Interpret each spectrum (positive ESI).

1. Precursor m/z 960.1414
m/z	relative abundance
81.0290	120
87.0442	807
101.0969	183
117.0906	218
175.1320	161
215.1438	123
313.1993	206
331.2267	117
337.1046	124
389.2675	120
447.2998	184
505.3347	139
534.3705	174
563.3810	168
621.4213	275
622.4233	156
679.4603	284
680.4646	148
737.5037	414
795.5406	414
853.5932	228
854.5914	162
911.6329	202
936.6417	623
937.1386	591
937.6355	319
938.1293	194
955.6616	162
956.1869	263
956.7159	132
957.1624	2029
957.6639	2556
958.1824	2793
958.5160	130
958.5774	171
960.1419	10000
Fragments with one fitting formula: 101.0969 C6H13O+, 87.0442 C4H7O2+. RT = 9.8 min

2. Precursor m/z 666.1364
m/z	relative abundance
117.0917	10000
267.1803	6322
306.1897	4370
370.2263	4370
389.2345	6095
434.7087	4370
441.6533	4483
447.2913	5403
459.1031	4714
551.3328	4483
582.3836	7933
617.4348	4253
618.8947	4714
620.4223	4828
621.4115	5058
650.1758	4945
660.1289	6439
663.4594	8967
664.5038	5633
Tentative composition C21H30N7O14P2+. This scan alone may not settle the call. Much of the strong signal is not assigned to this ion. RT = 9.8 min

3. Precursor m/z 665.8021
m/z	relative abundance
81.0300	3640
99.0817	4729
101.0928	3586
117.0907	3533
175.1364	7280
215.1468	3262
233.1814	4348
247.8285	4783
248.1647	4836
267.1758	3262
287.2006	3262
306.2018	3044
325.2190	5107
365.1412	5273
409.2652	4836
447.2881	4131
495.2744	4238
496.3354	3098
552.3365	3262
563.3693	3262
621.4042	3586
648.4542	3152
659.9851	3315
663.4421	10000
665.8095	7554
Reads as inorganic or metal-containing ion. This scan alone may not settle the call. RT = 9.9 min

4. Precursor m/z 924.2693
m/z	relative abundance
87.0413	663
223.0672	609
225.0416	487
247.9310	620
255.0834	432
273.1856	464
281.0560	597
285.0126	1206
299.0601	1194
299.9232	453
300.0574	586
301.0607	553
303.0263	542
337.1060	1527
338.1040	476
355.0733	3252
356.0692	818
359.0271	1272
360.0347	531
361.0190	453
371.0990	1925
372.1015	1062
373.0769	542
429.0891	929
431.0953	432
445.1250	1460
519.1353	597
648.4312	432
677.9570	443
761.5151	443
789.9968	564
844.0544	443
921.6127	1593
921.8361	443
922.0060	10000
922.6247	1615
Reads as siloxane background ion. This scan alone may not settle the call. RT = 9.9 min

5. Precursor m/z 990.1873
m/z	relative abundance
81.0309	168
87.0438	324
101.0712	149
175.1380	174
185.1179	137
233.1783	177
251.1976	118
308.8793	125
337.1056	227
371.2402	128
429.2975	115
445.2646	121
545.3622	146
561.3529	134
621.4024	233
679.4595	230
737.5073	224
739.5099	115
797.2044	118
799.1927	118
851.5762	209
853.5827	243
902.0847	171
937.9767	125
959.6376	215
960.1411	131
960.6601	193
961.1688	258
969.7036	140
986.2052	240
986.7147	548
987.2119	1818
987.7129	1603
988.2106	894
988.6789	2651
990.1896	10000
Fragments with one fitting formula: 101.0712 C4H9N2O+, 87.0438 C4H7O2+. RT = 9.9 min

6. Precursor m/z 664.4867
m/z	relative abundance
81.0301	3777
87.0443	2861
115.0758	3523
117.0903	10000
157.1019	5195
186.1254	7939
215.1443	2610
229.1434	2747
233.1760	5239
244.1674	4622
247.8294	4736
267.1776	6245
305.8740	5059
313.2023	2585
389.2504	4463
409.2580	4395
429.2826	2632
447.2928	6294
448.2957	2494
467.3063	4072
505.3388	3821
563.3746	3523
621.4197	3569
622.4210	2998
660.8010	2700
Fragments with one fitting formula: 157.1019 C12H13+, 115.0758 C6H11O2+, 87.0443 C4H7O2+. RT = 10.0 min

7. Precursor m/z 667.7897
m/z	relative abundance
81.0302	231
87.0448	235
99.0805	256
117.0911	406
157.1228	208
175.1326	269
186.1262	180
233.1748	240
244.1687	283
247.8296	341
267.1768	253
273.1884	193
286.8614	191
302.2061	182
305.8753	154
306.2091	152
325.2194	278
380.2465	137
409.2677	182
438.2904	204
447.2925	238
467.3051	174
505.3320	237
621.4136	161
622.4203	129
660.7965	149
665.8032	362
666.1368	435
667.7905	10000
Reads as inorganic or metal-containing ion. This scan alone may not settle the call. RT = 10.0 min

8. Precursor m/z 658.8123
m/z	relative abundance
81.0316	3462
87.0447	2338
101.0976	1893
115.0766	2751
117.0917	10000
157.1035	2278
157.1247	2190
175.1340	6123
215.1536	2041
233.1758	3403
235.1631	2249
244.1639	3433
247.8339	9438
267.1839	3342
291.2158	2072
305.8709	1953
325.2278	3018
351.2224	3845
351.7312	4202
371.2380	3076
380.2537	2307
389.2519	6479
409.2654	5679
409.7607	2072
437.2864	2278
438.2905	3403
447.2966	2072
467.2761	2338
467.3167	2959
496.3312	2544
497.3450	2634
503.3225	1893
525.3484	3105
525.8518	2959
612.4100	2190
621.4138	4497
Fragments with one fitting formula: 117.0917 C6H13O2+, 87.0447 C4H7O2+. RT = 10.0 min

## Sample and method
Organism or sample type: Homo sapiens
MS platform: maXis
Preparation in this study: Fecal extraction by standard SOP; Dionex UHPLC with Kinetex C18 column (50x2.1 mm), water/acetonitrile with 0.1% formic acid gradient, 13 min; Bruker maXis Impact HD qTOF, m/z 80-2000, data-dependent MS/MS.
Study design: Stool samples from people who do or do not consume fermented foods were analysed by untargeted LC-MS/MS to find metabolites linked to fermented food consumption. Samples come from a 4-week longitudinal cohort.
Sample metadata: material: feces
Study: Danone fermentation study
Keywords: fecal, fermentation, fermented foods
